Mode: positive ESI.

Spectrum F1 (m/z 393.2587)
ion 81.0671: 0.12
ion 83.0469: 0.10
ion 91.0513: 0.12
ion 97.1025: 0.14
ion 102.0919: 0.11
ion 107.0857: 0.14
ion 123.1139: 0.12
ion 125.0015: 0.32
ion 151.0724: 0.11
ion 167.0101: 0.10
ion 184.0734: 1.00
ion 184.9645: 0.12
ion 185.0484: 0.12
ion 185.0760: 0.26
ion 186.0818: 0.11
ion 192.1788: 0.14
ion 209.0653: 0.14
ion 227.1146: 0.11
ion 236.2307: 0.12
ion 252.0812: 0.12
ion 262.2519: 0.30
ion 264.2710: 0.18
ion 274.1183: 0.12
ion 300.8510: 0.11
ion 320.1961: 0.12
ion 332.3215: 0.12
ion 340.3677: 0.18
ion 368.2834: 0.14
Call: Unknown. tR 11.0 min.

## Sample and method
Source: Homo sapiens
Instrument: maXis 4G
Preparation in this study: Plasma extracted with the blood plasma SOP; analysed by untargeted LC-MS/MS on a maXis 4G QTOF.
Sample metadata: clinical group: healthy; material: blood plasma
Dataset: Nobel twin study blood plasma
Keywords: blood, serum, twins, NAFLD, Cirrhosis
